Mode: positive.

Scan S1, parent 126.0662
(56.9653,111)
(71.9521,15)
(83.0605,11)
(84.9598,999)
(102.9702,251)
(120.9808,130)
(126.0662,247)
Best ion formula, uncertain: C5H8N3O+. This spectrum alone may not be enough to confirm it. Some main peaks are unassigned, so the spectrum may be mixed. tR 273 s.

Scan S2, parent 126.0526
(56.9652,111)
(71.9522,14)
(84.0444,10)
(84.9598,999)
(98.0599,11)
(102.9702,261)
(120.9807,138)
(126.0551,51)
Reads as inorganic or metal-containing ion. (p = 0.80). tR 241 s.

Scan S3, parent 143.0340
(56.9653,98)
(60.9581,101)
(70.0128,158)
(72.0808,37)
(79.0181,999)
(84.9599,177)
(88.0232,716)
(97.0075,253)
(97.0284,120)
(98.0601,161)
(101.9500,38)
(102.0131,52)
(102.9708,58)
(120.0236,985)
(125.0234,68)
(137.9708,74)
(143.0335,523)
Best ion formula, uncertain: C6H7O4+. May be an in-source fragment. Some main peaks are unassigned, so the spectrum may be mixed. tR 302 s.

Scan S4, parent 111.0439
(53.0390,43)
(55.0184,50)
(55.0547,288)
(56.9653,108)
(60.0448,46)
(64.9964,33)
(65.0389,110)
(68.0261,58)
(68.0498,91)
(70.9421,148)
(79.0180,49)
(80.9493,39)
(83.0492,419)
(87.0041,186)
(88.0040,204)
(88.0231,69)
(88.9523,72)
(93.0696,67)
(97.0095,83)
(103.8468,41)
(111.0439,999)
Composition C6H7O2+; not identified further. tR 232 s.

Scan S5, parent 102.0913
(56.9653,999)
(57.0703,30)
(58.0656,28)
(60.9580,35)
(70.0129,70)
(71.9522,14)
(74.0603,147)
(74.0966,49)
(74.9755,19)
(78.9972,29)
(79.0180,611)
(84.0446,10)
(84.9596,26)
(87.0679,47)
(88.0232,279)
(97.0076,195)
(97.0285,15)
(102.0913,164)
Best ion formula, uncertain: C5H12NO+. May be an in-source fragment. Some main peaks are unassigned, so the spectrum may be mixed. tR 278 s.

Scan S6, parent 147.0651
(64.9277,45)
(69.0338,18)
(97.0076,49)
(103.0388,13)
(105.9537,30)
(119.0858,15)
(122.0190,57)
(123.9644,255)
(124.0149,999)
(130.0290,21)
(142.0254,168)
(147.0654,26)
Composition C6H11O4+; not identified further. Some main peaks are unassigned, so the spectrum may be mixed. tR 282 s.

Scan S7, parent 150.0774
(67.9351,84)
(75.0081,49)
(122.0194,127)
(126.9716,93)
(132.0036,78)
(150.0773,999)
Best ion formula, uncertain: C6H8N5+. tR 241 s.

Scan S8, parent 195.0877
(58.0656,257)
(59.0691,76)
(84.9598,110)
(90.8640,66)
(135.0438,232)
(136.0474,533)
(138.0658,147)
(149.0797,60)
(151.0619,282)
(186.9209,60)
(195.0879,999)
Best ion formula, uncertain: C8H11N4O2+. tR 253 s.

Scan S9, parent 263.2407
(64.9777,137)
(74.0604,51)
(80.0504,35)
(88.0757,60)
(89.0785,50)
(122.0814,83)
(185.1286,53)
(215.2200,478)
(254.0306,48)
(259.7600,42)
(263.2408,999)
Unknown. tR 265 s.

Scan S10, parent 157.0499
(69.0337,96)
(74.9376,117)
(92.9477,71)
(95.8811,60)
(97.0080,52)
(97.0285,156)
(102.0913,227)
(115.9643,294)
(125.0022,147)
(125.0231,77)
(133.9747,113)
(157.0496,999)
Best ion formula, uncertain: C7H9O4+. tR 279 s.

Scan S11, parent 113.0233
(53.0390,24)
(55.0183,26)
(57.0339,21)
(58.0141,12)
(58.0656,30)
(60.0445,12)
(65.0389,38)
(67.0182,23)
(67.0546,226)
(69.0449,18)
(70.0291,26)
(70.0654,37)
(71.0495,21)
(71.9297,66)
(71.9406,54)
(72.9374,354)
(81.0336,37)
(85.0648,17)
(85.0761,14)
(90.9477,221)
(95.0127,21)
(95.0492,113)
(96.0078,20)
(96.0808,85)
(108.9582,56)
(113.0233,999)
Fragments with one fitting formula: 95.0127 C5H3O2+, 81.0336 C5H5O+, 67.0182 C4H3O+, 65.0389 C5H5+, 57.0339 C3H5O+, 55.0183 C3H3O+, 53.0390 C4H5+. tR 274 s.

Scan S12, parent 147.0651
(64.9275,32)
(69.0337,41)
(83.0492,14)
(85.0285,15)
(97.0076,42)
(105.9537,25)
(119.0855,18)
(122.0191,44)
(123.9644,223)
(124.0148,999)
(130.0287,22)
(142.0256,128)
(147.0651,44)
Composition C6H11O4+; not identified further. Some main peaks are unassigned, so the spectrum may be mixed. tR 238 s.

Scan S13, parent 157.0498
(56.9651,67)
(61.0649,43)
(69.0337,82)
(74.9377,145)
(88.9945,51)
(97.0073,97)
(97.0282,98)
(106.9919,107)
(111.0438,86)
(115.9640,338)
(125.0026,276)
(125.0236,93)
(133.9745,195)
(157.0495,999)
Best ion formula, uncertain: C7H9O4+. Some main peaks are unassigned, so the spectrum may be mixed. tR 234 s.

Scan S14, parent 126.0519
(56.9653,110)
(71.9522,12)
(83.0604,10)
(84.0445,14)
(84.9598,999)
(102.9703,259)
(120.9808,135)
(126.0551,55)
Reads as inorganic or metal-containing ion. (p = 0.80). tR 291 s.

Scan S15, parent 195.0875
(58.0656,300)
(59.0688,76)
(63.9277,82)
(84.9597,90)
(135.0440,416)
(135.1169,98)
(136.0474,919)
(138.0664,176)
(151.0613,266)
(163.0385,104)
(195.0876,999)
Best ion formula, uncertain: C8H11N4O2+. tR 276 s.

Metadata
Acquired on: Q Exactive
Method: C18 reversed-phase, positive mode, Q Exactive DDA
Run type: blank
Data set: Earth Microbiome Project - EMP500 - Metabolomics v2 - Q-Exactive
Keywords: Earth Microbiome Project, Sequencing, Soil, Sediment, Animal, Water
